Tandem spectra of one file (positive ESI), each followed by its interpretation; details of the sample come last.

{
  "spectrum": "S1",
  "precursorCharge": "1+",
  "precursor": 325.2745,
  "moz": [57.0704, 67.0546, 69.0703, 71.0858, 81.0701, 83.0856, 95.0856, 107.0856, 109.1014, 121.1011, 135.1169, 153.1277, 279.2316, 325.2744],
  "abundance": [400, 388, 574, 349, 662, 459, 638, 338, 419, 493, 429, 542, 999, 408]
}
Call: Ion C20H37O3+, likely [M+H]+ of C20H36O3; structure open. Likely class: Fatty Acyls. Confidence 0.94. RT = 5.2 min.
Peaks:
325.2744: precursor
279.2316: C18H31O2+
153.1277: C10H17O+
135.1169: C10H15+
121.1011: C9H13+
109.1014: C8H13+
107.0856: C8H11+
95.0856: C7H11+
83.0856: C6H11+
81.0701: C6H9+
71.0858: C5H11+
69.0703: C5H9+
67.0546: C5H7+
57.0704: C4H9+

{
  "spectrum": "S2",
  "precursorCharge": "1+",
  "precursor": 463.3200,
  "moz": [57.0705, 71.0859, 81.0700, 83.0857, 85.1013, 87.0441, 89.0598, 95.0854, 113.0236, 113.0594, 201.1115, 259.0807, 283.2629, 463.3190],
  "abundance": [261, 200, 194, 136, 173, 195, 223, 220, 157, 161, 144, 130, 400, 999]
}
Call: Ion formula probably C29H44NaO3+. Another ion of the same compound would help confirm this. Confidence 0.79. RT = 5.2 min.
Peaks:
463.3190: precursor
283.2629: C18H35O2+
113.0594: C6H9O2+
113.0236: C5H5O3+
95.0854: C7H11+
87.0441: C4H7O2+
85.1013: C6H13+
83.0857: C6H11+
81.0700: C6H9+
71.0859: C5H11+
57.0705: C4H9+

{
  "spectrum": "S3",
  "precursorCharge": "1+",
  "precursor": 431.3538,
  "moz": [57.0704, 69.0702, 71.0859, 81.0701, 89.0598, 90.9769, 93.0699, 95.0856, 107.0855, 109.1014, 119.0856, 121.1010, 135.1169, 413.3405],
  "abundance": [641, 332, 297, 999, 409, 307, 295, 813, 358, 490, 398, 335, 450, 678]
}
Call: Ion C28H47O3+, likely [M+H]+ of C28H46O3; structure open. Confidence 0.84. RT = 5.2 min.
Peaks:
413.3405: C28H45O2+
135.1169: C10H15+
121.1010: C9H13+
119.0856: C9H11+
109.1014: C8H13+
107.0855: C8H11+
95.0856: C7H11+
93.0699: C7H9+
81.0701: C6H9+
71.0859: C5H11+
69.0702: C5H9+
57.0704: C4H9+

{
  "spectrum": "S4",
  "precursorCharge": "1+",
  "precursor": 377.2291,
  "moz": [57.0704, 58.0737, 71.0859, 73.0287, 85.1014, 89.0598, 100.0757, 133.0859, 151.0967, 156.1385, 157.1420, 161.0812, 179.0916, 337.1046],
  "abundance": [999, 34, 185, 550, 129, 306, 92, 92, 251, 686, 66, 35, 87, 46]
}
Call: By mass alone: 156.1385 C9H18NO+, 89.0598 C4H9O2+, 85.1014 C6H13+, 73.0287 C3H5O2+, 71.0859 C5H11+, 57.0704 C4H9+. Formula candidates: C17H33N2O7+ (score 0.09, explains 86%). RT = 5.2 min

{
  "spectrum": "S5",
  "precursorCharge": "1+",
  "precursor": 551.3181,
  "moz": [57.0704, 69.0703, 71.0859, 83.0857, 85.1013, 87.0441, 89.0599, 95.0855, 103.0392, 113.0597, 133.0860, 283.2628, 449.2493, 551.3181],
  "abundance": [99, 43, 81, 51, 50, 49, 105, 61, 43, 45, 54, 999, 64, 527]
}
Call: Ion C28H48NaO9+, likely [M+Na]+ of C28H48O9; structure open. Confidence 0.74. RT = 5.2 min.
Peaks:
551.3181: precursor
449.2493: C23H38NaO7+
283.2628: C18H35O2+
133.0860: C6H13O3+
113.0597: C6H9O2+
103.0392: C4H7O3+
95.0855: C7H11+
89.0599: C4H9O2+
87.0441: C4H7O2+
85.1013: C6H13+
83.0857: C6H11+
71.0859: C5H11+
69.0703: C5H9+
57.0704: C4H9+

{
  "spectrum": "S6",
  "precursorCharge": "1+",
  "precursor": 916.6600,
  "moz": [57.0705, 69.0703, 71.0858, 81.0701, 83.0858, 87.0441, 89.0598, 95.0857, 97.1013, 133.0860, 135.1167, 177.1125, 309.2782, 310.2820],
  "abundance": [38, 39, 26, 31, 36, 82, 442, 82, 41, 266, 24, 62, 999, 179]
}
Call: Likely CCCCCCCCC=CCCCCCCCC(=O)OCCOCCOCCOCCOCCOCCOCCOCCOCCOCCOCCOCCOCCOCCO or a close isomer (C46H90O16, [M+NH4]+). Confidence 0.73. RT = 5.2 min.
Peaks:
309.2782: C20H37O2+
177.1125: C8H17O4+
133.0860: C6H13O3+
97.1013: C7H13+
95.0857: C7H11+
89.0598: C4H9O2+
87.0441: C4H7O2+
Structure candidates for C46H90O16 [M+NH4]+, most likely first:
CCCCCCCCC=CCCCCCCCC(=O)OCCOCCOCCOCCOCCOCCOCCOCCOCCOCCOCCOCCOCCOCCO: 0.73
something else: 0.27

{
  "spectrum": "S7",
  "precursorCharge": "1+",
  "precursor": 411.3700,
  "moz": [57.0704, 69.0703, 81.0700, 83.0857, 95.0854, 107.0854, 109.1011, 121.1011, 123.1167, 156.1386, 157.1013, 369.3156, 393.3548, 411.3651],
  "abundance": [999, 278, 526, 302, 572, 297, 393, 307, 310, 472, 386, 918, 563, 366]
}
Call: By mass alone: 157.1013 C12H13+, 156.1386 C9H18NO+, 123.1167 C9H15+, 121.1011 C9H13+, 109.1011 C8H13+, 107.0854 C8H11+, 95.0854 C7H11+, 83.0857 C6H11+, 81.0700 C6H9+, 69.0703 C5H9+, 57.0704 C4H9+. RT = 5.2 min

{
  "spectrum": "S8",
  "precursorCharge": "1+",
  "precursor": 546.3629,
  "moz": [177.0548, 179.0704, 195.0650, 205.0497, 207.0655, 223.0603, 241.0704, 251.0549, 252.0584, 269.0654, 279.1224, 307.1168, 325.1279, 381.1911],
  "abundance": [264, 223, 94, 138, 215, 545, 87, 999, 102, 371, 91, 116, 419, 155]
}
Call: Ion C28H52NO9+, likely [M+NH4]+ of C28H48O9; structure open. Confidence 0.88. RT = 5.2 min.
Peaks:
279.1224: C15H19O5+
269.0654: C12H13O7+
251.0549: C12H11O6+
241.0704: C11H13O6+
223.0603: C11H11O5+
207.0655: C11H11O4+
205.0497: C11H9O4+
195.0650: C10H11O4+
179.0704: C10H11O3+
177.0548: C10H9O3+

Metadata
Organism or sample type: Homo sapiens
Acquired on: Q Exactive
This injection: time: day 4; method: C18 reverse phase, positive ESI, Q Exactive; extract: ethanol-water (9:1); material: oral cavity swab
